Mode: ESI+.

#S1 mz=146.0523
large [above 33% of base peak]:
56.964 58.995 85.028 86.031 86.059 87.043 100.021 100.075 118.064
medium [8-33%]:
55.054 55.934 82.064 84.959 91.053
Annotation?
Best ion formula, uncertain: C6H9O4+. The selected precursor is its M+1 isotope peak. RT = 1.7 min

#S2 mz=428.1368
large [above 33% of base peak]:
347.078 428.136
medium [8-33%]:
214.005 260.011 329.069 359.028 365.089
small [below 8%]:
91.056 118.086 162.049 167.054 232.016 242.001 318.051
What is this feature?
Small ions: 118.086 C5H12NO2+. RT = 1.5 min

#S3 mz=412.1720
large [above 33% of base peak]:
313.103 [C16H18NaO5+]
medium [8-33%]:
295.093 [C16H16NaO4+] 331.105 349.110
small [below 8%]:
62.968 132.173 138.014 180.977 212.973 244.033 252.763
Which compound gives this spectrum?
Best ion formula, uncertain: C21H27NNaO6+. Another ion of the same compound would help confirm this. (p = 0.76). RT = 1.5 min

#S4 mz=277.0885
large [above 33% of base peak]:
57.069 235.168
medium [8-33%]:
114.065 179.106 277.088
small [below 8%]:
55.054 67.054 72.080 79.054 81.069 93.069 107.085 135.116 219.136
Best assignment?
Likely formula C9H18O8 ([M+Na]+, ion C9H18NaO8+). RT = 1.5 min

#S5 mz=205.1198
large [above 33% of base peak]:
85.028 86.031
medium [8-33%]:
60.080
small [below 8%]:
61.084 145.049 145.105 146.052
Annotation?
Small ions: 85.028 C4H5O2+, 60.080 C3H10N+. RT = 1.7 min

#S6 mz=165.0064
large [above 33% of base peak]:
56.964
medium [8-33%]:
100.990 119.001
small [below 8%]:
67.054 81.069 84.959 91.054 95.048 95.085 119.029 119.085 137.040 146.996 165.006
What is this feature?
Reads as calcium adduct ion (CaC3H9O5+). (p = 0.54). RT = 1.7 min

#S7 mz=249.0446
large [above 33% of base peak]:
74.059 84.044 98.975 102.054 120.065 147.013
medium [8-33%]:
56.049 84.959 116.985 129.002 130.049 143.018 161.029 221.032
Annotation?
Small ions: 56.049 C3H6N+. RT = 1.4 min

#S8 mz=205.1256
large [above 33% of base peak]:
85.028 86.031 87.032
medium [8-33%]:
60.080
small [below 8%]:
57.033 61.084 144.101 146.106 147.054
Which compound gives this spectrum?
Composition C9H18NO4+; not identified further. The selected precursor is its M+1 isotope peak. (p = 0.98). RT = 1.7 min

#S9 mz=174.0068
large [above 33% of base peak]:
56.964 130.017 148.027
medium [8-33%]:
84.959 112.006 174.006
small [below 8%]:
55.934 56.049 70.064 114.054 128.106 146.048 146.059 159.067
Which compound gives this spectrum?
Reads as calcium adduct ion (CaC4H8NO4+). (p = 0.59). RT = 1.6 min

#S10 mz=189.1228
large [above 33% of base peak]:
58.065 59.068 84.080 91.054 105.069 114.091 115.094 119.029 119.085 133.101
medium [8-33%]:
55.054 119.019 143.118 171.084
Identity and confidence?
Losses from the precursor: CH2O2 to 143.118, C2H5NO2 to 114.091. Small ions: 114.091 C6H12NO+, 84.080 C5H10N+, 58.065 C3H8N+, 55.054 C4H7+. RT = 1.3 min

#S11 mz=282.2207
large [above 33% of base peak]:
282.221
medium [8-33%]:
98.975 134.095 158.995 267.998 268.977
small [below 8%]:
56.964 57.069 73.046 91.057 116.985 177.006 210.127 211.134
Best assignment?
Composition C20H28N+; not identified further. RT = 1.5 min

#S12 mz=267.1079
large [above 33% of base peak]:
55.054 [C4H7+] 57.069 [C4H9+] 67.054 [C5H7+] 71.085 [C5H11+] 81.069 [C6H9+] 84.959 95.085 [C7H11+] 98.975 110.071 [C5H8N3+]
medium [8-33%]:
56.964 69.069 [C5H9+] 109.100 [C8H13+] 176.082 221.102 [C10H13N4O2+]
What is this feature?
Likely formula C11H14N4O4 ([M+H]+, ion C11H15N4O4+). Likely class: Carboxylic acids and derivatives. (p = 0.73). RT = 1.5 min.
Candidates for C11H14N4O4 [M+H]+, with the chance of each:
O=C1CCC(C(=O)NC(Cc2cnc[nH]2)C(=O)O)N1 0.10
something else 0.90

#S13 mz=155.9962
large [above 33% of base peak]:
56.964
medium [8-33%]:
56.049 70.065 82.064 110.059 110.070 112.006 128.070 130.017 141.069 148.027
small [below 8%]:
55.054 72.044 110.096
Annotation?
Losses from the precursor: CO2 to 112.006. RT = 1.6 min

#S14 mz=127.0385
large [above 33% of base peak]:
53.038 [C4H5+] 55.017 [C3H3O+] 81.044 127.038 [precursor]
medium [8-33%]:
55.054 [C4H7+] 57.033 [C3H5O+] 69.033 [C4H5O+] 71.049 [C4H7O+] 81.033 [C5H5O+] 99.043 [C5H7O2+] 109.028 [C6H5O2+]
small [below 8%]:
81.069 83.012 [C4H3O2+] 110.023
Identity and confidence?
Composition C6H7O3+; not identified further. (p = 0.99). RT = 1.4 min

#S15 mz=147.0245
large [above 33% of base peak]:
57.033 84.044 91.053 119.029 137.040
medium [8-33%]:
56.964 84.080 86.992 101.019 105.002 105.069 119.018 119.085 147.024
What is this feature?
Losses from the precursor: CO to 119.029, CH2O2 to 101.019. RT = 1.4 min

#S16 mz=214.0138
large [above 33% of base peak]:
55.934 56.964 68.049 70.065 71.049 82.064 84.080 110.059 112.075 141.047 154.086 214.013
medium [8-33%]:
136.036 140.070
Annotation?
Best ion formula, uncertain: C6H9NNaO4S+. Another ion of the same compound would help confirm this. RT = 1.5 min

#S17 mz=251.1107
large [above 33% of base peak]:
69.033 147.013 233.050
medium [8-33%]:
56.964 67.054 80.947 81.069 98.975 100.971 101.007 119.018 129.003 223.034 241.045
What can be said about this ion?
Composition C9H16N4NaO3+; not identified further. Another ion of the same compound would help confirm this. Much of the strong signal is not assigned to this ion. RT = 1.2 min

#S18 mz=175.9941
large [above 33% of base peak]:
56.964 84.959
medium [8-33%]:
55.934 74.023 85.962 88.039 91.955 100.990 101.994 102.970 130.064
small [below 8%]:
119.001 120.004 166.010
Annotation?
Losses from the precursor: C2H2O3 to 101.994. RT = 1.7 min

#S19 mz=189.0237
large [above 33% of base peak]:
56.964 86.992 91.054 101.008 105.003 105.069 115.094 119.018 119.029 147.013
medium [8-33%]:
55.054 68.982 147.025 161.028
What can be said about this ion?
Losses from the precursor: CO to 161.028, C2H2O to 147.013. RT = 1.4 min

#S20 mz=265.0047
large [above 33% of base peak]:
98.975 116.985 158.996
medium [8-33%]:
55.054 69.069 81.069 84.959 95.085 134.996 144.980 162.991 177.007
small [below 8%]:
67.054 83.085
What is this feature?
Reads as calcium adduct ion (CaC7H13O6S+). (p = 0.51). RT = 1.7 min

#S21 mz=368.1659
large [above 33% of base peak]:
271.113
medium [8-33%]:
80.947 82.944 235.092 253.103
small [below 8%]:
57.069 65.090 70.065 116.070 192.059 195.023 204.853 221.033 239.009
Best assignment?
Small ions: 116.070 C5H10NO2+, 70.065 C4H8N+, 57.069 C4H9+. RT = 1.2 min

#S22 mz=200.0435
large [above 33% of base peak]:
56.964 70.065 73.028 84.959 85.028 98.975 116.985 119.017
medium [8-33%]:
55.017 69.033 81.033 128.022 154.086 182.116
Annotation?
Small ions: 81.033 C5H5O+, 69.033 C4H5O+, 55.017 C3H3O+. RT = 1.7 min

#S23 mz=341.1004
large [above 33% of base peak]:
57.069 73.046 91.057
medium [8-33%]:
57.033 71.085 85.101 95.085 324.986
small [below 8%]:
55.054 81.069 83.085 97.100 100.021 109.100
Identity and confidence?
Small ions: 97.100 C7H13+, 95.085 C7H11+, 85.101 C6H13+, 83.085 C6H11+, 81.069 C6H9+, 71.085 C5H11+, 57.069 C4H9+, 57.033 C3H5O+. RT = 1.5 min

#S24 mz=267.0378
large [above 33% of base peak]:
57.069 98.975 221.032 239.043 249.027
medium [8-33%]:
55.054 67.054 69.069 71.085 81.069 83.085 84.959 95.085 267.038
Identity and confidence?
Reads as metal adduct ion. (p = 0.54). RT = 1.3 min

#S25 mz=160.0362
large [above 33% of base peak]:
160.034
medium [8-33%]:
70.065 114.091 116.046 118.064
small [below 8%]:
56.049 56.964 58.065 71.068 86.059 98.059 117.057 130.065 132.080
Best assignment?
Losses from the precursor: CO2 to 116.046. Small ions: 56.049 C3H6N+. RT = 1.2 min

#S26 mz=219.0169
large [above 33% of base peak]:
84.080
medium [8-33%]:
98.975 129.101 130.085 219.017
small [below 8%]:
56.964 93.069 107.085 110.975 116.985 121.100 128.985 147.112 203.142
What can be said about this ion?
No annotation. RT = 1.4 min

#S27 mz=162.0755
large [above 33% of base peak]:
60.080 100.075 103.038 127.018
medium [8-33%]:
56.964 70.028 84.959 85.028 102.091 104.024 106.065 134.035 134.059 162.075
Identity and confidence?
Composition C6H12NO4+; not identified further. This scan alone may not settle the call. RT = 1.6 min

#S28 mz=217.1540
large [above 33% of base peak]:
84.080 [C5H10N+] 217.154 [precursor]
medium [8-33%]:
126.091 [C7H12NO+] 130.085 [C6H12NO2+] 130.122 [C7H16NO+] 175.143 [C8H19N2O2+]
small [below 8%]:
56.964 58.065 67.054 84.959 85.064 86.096 [C5H12N+] 114.127 [C7H16N+] 129.138
Identity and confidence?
Tentatively N2-acetyl,N6,N6-dimethyllysine, CC(=O)NC(CCCCN(C)C)C(=O)O (C10H20N2O3, [M+H]+). Likely class: Carboxylic acids and derivatives. (p = 0.69). RT = 1.7 min.
Candidates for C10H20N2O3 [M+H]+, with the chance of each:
N2-acetyl,N6,N6-dimethyllysine, CC(=O)NC(CCCCN(C)C)C(=O)O 0.69
something else 0.31

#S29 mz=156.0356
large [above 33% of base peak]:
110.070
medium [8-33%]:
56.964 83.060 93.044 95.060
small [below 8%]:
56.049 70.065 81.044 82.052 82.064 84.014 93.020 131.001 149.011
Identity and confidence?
Small ions: 95.060 C5H7N2+, 93.044 C5H5N2+, 83.060 C4H7N2+. RT = 1.2 min

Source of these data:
Species: Homo sapiens
Instrument: Orbitrap Fusion Lumos
Material: plasma (NIST SRM 1950)
Method: C18 HSS T3, positive mode
Extract: cold ethanol protein precipitation
Project: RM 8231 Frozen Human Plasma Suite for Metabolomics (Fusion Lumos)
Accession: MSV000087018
